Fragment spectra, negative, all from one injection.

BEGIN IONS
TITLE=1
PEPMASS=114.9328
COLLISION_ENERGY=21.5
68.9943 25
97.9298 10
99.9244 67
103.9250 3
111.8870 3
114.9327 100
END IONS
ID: Likely inorganic or metal-containing ion. This scan alone may not settle the call. tR 14.5 min.

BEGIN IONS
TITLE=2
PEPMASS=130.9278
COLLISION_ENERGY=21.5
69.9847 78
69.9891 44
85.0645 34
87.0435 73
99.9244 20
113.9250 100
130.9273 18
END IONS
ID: Likely inorganic or metal-containing ion. The spectrum may be mixed. tR 14.5 min.

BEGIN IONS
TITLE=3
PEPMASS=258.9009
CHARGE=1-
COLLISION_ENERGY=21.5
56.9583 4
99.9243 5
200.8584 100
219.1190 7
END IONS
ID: Likely inorganic or metal-containing ion. This scan alone may not settle the call. tR 14.5 min.

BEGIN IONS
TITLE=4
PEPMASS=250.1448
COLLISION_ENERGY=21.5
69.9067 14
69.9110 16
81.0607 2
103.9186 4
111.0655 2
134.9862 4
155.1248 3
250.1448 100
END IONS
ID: Likely inorganic or metal-containing ion. This scan alone may not settle the call. tR 14.5 min.

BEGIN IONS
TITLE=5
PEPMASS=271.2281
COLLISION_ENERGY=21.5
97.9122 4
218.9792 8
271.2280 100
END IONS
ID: Tentative composition C16H31O3-. This scan alone may not settle the call. tR 14.5 min.

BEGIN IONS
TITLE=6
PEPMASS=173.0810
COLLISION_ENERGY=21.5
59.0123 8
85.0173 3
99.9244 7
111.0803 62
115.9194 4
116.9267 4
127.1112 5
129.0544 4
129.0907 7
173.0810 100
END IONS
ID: Likely inorganic or metal-containing ion. This scan alone may not settle the call. tR 14.5 min.

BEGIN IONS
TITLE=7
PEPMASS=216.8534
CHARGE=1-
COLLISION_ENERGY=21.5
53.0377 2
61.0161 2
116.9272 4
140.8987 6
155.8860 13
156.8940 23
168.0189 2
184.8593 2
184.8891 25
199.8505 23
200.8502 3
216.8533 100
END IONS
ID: Likely inorganic or metal-containing ion. tR 14.5 min.

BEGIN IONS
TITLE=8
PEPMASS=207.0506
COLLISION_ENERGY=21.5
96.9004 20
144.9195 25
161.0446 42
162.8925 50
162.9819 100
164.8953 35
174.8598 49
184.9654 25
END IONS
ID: Likely inorganic or metal-containing ion. The spectrum may be mixed. tR 14.5 min.

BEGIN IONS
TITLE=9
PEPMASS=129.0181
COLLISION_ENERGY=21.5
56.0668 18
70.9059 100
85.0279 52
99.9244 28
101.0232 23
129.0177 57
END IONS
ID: Precursor loses CO2 to 85.0279. The spectrum may be mixed. tR 14.5 min.

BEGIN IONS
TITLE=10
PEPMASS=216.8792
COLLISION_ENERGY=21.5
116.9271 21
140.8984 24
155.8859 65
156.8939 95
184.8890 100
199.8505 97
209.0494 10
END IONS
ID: Likely inorganic or metal-containing ion. The spectrum may be mixed. tR 14.5 min.

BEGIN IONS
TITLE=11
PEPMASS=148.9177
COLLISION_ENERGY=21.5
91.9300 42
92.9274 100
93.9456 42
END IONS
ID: Likely inorganic or metal-containing ion. This scan alone may not settle the call. tR 14.5 min.

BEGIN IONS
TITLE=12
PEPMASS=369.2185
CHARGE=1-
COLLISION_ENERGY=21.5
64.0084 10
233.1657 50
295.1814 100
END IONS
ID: Tentative composition C22H29N2O3-. tR 14.5 min.
Peak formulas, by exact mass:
m/z 295.1814 C19H23N2O- loss of C3H6O2
m/z 233.1657 C14H21N2O-

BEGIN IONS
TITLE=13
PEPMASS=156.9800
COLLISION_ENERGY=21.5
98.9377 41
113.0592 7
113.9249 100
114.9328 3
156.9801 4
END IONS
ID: Likely inorganic or metal-containing ion. tR 14.5 min.

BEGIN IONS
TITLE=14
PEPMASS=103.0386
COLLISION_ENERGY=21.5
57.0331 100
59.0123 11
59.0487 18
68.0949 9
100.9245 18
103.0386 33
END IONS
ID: Precursor loses CO2 to 59.0487, CH2O2 to 57.0331. tR 14.5 min.

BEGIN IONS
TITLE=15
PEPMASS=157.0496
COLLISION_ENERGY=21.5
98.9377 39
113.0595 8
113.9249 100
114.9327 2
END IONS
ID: Likely inorganic or metal-containing ion. The spectrum may be mixed. tR 14.5 min.

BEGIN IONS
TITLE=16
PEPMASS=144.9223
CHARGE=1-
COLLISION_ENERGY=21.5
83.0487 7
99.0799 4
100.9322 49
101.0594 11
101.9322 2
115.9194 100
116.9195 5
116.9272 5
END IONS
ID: Likely inorganic or metal-containing ion. tR 14.6 min.

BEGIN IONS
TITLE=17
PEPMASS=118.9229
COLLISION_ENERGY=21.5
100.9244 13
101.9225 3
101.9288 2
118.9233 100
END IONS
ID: Likely inorganic or metal-containing ion. The spectrum may be mixed. tR 14.6 min.

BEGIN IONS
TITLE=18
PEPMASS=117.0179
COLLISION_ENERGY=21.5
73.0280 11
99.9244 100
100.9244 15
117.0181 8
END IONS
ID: Likely inorganic or metal-containing ion. The spectrum may be mixed. tR 14.6 min.

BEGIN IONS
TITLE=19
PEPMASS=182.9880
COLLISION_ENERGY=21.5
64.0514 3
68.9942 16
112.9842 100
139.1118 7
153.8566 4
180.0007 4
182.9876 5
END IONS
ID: Likely inorganic or metal-containing ion. This scan alone may not settle the call. tR 14.6 min.

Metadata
Sample origin: Solanum lycopersicum
MS platform: Thermo Q Exactive Plus Orbitrap
Run details: treatment: hypoxia (48 h waterlogging); strain: Moneymaker; method: C30 reversed phase, negative mode; extract: isopropanol/chloroform/methanol lipid extraction; material: roots; chromatography: Reversed phase; Thermo Accucore C30 (150 x 2.1mm,2.6um)
Project: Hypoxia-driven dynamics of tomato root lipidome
